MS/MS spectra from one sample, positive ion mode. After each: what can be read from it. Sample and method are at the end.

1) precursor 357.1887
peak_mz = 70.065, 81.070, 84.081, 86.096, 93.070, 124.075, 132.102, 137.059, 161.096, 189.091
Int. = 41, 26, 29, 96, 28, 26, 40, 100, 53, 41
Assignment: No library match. Formula: undetermined. Fragments with one fitting formula: 93.070 C7H9+, 86.096 C5H12N+, 84.081 C5H10N+, 81.070 C6H9+, 70.065 C4H8N+. Possible markers: 86.096 (leucine or isoleucine immonium), 84.081 (lysine or pipecolate immonium), 70.065 (proline immonium). Observed at 167 s.

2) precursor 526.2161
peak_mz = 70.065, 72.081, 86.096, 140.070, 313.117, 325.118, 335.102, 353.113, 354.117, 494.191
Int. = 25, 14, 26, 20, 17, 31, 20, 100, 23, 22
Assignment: Best ion formula, uncertain: C27H32N3O8+. Confidence 0.53. Observed at 168 s.
Fragment ions: m/z 494.191 C26H28N3O7+ | m/z 353.113 C19H17N2O5+ | m/z 335.102 C19H15N2O4+ | m/z 325.118 C18H17N2O4+ | m/z 313.117 C17H17N2O4+ | m/z 140.070 C7H10NO2+ | m/z 86.096 C5H12N+ | m/z 72.081 C4H10N+ | m/z 70.065 C4H8N+

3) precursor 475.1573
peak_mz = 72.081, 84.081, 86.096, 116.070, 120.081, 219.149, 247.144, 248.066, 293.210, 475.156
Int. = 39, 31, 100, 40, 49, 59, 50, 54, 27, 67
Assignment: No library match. Formula: undetermined. Fragments with one fitting formula: 120.081 C8H10N+, 116.070 C5H10NO2+, 86.096 C5H12N+, 84.081 C5H10N+, 72.081 C4H10N+. Possible markers: 120.081 (phenylalanine immonium), 86.096 (leucine or isoleucine immonium), 84.081 (lysine or pipecolate immonium). Observed at 168 s.

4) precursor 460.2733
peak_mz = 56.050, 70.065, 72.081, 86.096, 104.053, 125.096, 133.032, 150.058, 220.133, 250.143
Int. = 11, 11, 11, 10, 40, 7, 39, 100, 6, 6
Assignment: Best ion formula, uncertain: C23H42NO6S+. This scan alone may not settle the call. Confidence 0.73. Observed at 168 s.
Fragment ions: m/z 250.143 C14H20NO3+ | m/z 220.133 C13H18NO2+ | m/z 150.058 C5H12NO2S+ | m/z 133.032 C5H9O2S+ | m/z 125.096 C8H13O+ | m/z 104.053 C4H10NS+ | m/z 86.096 C5H12N+ | m/z 72.081 C4H10N+ | m/z 70.065 C4H8N+ | m/z 56.050 C3H6N+

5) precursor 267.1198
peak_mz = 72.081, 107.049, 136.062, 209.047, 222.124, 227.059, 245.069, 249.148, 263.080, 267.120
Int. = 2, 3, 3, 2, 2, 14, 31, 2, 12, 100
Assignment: Best ion formula, uncertain: C12H20NaO5+. This spectrum alone may not be enough to confirm it. Observed at 168 s.

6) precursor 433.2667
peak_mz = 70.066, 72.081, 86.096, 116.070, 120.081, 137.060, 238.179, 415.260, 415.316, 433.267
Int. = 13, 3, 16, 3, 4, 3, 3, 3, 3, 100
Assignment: Best ion formula, uncertain: C24H37N2O5+. This scan alone may not settle the call. Confidence 0.72. Observed at 168 s.
Fragment ions: m/z 433.267 C24H37N2O5+ precursor | m/z 415.260 C24H35N2O4+ | m/z 238.179 C14H24NO2+ | m/z 137.060 C8H9O2+ | m/z 120.081 C8H10N+ | m/z 116.070 C5H10NO2+ | m/z 86.096 C5H12N+ | m/z 72.081 C4H10N+ | m/z 70.066 C4H8N+

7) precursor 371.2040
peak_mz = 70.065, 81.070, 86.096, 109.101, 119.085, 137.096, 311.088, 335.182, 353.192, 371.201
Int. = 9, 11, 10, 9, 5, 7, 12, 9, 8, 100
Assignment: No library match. Formula: undetermined. Neutral losses: H2O to 353.192, 2 H2O to 335.182. Fragments with one fitting formula: 109.101 C8H13+, 86.096 C5H12N+, 81.070 C6H9+, 70.065 C4H8N+. Possible markers: 86.096 (leucine or isoleucine immonium), 70.065 (proline immonium). Observed at 168 s.

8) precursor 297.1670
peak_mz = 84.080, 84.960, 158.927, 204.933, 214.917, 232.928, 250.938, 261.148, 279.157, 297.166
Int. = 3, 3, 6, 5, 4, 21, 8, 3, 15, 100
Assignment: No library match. Formula: undetermined. Neutral losses: H2O to 279.157. Fragments with one fitting formula: 84.080 C5H10N+. Observed at 169 s.

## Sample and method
Sample origin: Mus musculus
Mass spectrometer: Q Exactive
This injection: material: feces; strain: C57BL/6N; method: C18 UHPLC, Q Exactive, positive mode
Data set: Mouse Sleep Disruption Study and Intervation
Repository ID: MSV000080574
